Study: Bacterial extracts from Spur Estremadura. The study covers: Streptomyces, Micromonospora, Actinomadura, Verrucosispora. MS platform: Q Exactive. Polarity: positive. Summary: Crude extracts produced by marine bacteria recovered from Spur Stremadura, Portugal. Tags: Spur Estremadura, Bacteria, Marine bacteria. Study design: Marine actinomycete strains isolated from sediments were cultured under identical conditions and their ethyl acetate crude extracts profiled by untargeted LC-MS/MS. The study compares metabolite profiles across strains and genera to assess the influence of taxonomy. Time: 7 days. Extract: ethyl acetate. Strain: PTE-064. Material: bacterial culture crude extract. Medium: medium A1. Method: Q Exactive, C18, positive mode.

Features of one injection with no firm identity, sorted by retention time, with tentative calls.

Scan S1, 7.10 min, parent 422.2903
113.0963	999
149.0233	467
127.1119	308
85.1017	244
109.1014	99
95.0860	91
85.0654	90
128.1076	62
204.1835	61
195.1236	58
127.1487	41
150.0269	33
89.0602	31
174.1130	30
Tentative composition C24H40NO5+. A better scan would help confirm this.

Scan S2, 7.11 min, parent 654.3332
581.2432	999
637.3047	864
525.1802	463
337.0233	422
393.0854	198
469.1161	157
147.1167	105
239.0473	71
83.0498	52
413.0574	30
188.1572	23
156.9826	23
Tentatively CC(C)(C)c1ccc(OP2(=O)OCC3(CO2)COP(=O)(Oc2ccc(C(C)(C)C)cc2C(C)(C)C)OC3)c(C(C)(C)C)c1 (C33H50O8P2, [M+NH4]+). Class: Organic phosphoric acids and derivatives.
Candidates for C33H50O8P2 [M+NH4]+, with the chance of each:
- CC(C)(C)c1ccc(OP2(=O)OCC3(CO2)COP(=O)(Oc2ccc(C(C)(C)C)cc2C(C)(C)C)OC3)c(C(C)(C)C)c1, p=66%
- something else, p=34%

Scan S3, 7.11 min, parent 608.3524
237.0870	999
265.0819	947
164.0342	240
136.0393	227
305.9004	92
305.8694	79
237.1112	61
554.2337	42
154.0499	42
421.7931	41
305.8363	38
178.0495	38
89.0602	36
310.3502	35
Tentative composition C31H50N3O9+. A better scan would help confirm this.

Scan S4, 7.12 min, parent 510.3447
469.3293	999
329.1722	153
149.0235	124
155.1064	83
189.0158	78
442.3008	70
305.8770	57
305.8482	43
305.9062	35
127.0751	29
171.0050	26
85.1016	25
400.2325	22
Tentative composition C28H48NO7+. A better scan would help confirm this. Much of the strong signal is not assigned to this ion.

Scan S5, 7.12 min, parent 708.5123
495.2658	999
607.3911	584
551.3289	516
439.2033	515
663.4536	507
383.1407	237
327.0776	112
Tentative formulas, best first: C44H71NO4P+ 0.13. Mass differences fit C2H7N to 663.4536.

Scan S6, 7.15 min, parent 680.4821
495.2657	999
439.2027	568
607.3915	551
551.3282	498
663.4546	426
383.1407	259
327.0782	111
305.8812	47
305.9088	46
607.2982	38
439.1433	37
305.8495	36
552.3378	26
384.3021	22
Likely Tris(2,4-di-tert-butylphenyl)phosphate, CC(C)(C)c1ccc(OP(=O)(Oc2ccc(C(C)(C)C)cc2C(C)(C)C)Oc2ccc(C(C)(C)C)cc2C(C)(C)C)c(C(C)(C)C)c1 (C42H63O4P, [M+NH4]+). Class: Organic phosphoric acids and derivatives.
Candidates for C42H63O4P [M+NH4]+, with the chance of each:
- Tris(2,4-di-tert-butylphenyl)phosphate, CC(C)(C)c1ccc(OP(=O)(Oc2ccc(C(C)(C)C)cc2C(C)(C)C)Oc2ccc(C(C)(C)C)cc2C(C)(C)C)c(C(C)(C)C)c1, p=75%
- something else, p=25%

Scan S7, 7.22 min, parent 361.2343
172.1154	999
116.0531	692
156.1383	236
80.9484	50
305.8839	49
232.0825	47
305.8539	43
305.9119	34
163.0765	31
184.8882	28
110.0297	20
Tentative composition C18H37N2OS2+.
Candidates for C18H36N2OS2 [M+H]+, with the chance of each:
- CCCCN(CCCC)C(=S)OC(=S)N(CCCC)CCCC (in silico), p=14%
- something else, p=86%

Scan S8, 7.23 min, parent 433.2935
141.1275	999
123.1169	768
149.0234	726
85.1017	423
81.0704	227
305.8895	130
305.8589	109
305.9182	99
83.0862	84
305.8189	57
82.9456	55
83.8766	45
C26H41O5+; most likely C26H40O5 as [M+H]+. No structure assigned. Class: Benzene and substituted derivatives.

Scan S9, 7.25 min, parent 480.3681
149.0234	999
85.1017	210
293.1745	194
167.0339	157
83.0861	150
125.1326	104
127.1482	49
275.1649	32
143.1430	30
Peaks explained: 149.0234 C8H5O3+, 85.1017 C6H13+. C28H50NO5+; most likely C28H46O5 as [M+NH4]+. No structure assigned. Class: Benzene and substituted derivatives.

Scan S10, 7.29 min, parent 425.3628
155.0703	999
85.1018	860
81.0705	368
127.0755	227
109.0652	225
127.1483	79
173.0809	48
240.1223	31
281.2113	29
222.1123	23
Likely DINCH, CC(C)CCCCCCOC(=O)C1CCCCC1C(=O)OCCCCCCC(C)C (C26H48O4, [M+H]+). Class: Fatty Acyls.
Candidates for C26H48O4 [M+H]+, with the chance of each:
- DINCH, CC(C)CCCCCCOC(=O)C1CCCCC1C(=O)OCCCCCCC(C)C, p=82%
- dinonyl cyclohexane-1,2-dicarboxylate, CCCCCCCCCOC(=O)C1CCCCC1C(=O)OCCCCCCCCC, p=4%
- something else, p=14%

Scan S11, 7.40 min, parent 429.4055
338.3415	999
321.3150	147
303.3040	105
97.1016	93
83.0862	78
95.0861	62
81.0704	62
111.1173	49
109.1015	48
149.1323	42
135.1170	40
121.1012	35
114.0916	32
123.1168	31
Tentative composition C25H53N2O3+.

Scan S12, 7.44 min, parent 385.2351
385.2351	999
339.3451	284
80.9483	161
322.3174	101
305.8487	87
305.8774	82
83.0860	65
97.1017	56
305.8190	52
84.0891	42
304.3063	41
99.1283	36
Fragments with one fitting formula: 97.1017 C7H13+, 83.0860 C6H11+.

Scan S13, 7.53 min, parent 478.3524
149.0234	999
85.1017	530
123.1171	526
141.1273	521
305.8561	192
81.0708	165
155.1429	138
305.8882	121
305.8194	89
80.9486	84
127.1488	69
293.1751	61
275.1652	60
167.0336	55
Fragments: 149.0234 C8H5O3+, 85.1017 C6H13+. Tentative composition C28H48NO5+.

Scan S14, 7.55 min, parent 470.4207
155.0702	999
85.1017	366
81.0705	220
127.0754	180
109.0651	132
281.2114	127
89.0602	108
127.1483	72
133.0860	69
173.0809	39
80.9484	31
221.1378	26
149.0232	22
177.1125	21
Peaks explained: 155.0702 C8H11O3+, 85.1017 C6H13+. [M+NH4]+ of C28H52O4; a weak lead is bis(8-methylnonyl) cyclohexane-1,2-dicarboxylate, CC(C)CCCCCCCOC(=O)C1CCCCC1C(=O)OCCCCCCCC(C)C or something close to it. Class: Fatty Acyls.
Candidates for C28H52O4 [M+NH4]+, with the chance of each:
- CC(C)CCCCCCCCOC(=O)C1CCCCC1C(=O)OCCCCCCC(C)C, p=21%
- bis(8-methylnonyl) cyclohexane-1,2-dicarboxylate, CC(C)CCCCCCCOC(=O)C1CCCCC1C(=O)OCCCCCCCC(C)C, p=11%
- 1-O-nonyl 2-O-undecyl cyclohexane-1,2-dicarboxylate, CCCCCCCCCCCOC(=O)C1CCCCC1C(=O)OCCCCCCCCC, p=5%
- CCCCCCCCCCCOC(=O)C1CCCCC1C(=O)OCCCCCCC(C)C, p=4%
- something else, p=59%

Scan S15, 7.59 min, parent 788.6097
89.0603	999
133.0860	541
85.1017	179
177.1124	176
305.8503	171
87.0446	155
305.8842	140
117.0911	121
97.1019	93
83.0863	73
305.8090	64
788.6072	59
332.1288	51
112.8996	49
[M+NH4]+ of C40H82O13; a weak lead is CCCCCCCCCCCCCCCCOCCOCCOCCOCCOCCOCCOCCOCCOCCOCCOCCOCCO or something close to it. Class: Organooxygen compounds.
Candidates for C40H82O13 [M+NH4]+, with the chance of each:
- CCCCCCCCCCCCCCCCOCCOCCOCCOCCOCCOCCOCCOCCOCCOCCOCCOCCO, p=38%
- CCCCCCCCC(CCCCCC)COCCOCCOCCOCCOCCOCCOCCOCCOCCOCCOCCOCCO, p=5%
- CCCCCCCCCCCCC(CC)COCCOCCOCCOCCOCCOCCOCCOCCOCCOCCOCCOCCO, p=4%
- something else, p=53%

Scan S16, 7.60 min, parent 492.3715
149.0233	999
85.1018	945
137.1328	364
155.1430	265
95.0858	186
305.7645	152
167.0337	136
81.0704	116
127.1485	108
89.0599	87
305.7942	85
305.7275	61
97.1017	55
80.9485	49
Fragments with one fitting formula: 167.0337 C8H7O4+, 155.1430 C10H19O+, 137.1328 C10H17+, 95.0858 C7H11+, 81.0704 C6H9+.

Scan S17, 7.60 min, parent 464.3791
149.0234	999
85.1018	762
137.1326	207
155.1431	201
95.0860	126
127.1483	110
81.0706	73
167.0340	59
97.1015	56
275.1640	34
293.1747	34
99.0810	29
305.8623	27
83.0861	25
Fragments with one fitting formula: 155.1431 C10H19O+, 137.1326 C10H17+, 127.1483 C9H19+, 97.1015 C7H13+, 95.0860 C7H11+.

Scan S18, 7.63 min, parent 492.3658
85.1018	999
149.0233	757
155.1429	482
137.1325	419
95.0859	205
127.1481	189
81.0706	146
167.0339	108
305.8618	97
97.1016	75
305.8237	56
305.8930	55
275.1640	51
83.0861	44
Fragments with one fitting formula: 155.1429 C10H19O+, 137.1325 C10H17+, 127.1481 C9H19+, 97.1016 C7H13+, 95.0859 C7H11+.

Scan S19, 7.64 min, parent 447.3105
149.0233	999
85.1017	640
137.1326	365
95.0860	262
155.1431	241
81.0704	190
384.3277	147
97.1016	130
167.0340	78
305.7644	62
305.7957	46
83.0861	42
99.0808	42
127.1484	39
Fragment formulas: 149.0233 C8H5O3+, 137.1326 C10H17+, 95.0860 C7H11+, 85.1017 C6H13+. C27H43O5+; most likely C27H42O5 as [M+H]+. No structure assigned.

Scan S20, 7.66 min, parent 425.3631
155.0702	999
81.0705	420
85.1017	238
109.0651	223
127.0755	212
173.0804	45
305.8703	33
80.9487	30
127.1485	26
Likely DINCH, CC(C)CCCCCCOC(=O)C1CCCCC1C(=O)OCCCCCCC(C)C (C26H48O4, [M+H]+). Class: Fatty Acyls.
Candidates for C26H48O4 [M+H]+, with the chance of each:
- DINCH, CC(C)CCCCCCOC(=O)C1CCCCC1C(=O)OCCCCCCC(C)C, p=82%
- dinonyl cyclohexane-1,2-dicarboxylate, CCCCCCCCCOC(=O)C1CCCCC1C(=O)OCCCCCCCCC, p=4%
- something else, p=14%

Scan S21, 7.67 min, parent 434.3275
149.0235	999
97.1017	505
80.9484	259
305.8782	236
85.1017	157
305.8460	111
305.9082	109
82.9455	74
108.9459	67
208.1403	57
Tentative formulas, best first: C26H44NO4+ 0.56. If right, neutral C26H43NO4, [M+H]+. If C26H44NO4+: fragments: 149.0235 C8H5O3+, 97.1017 C7H13+, 85.1017 C6H13+.

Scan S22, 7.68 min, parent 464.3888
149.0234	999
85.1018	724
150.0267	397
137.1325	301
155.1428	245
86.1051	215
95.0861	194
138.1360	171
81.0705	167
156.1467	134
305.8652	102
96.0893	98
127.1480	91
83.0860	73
Fragments with one fitting formula: 155.1428 C10H19O+, 137.1325 C10H17+, 127.1480 C9H19+, 95.0861 C7H11+, 83.0860 C6H11+.

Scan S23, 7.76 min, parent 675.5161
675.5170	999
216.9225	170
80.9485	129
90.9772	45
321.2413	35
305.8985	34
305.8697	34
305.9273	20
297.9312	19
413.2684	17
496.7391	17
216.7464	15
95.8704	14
Reads as inorganic or metal-containing ion.

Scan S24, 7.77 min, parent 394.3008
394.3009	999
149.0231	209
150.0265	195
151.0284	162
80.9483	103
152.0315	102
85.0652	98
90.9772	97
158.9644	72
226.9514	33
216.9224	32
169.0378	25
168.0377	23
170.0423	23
Fragments with one fitting formula: 149.0231 C8H5O3+, 85.0652 C5H9O+.

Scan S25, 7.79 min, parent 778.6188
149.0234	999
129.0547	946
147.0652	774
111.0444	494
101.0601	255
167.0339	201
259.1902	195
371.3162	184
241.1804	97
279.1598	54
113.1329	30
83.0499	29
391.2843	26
Fragments with one fitting formula: 147.0652 C6H11O4+, 129.0547 C6H9O3+, 111.0444 C6H7O2+, 101.0601 C5H9O2+.

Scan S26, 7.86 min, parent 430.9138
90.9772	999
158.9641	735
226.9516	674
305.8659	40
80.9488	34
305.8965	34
Probably not a sample metabolite as such: salt cluster ion, C6H6O12Na7+.

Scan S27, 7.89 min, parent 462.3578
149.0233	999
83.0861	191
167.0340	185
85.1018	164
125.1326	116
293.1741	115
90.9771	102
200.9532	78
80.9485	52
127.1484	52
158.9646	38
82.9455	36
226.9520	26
C28H48NO4+; most likely C28H44O4 as [M+NH4]+. No structure assigned.

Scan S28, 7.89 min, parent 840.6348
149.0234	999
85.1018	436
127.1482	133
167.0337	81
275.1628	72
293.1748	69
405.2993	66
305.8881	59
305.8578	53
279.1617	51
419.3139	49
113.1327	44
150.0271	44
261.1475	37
Fragments with one fitting formula: 167.0337 C8H7O4+, 127.1482 C9H19+.

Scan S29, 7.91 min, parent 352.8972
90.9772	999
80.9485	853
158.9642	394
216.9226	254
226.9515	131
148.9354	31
Reads as inorganic or metal-containing ion.
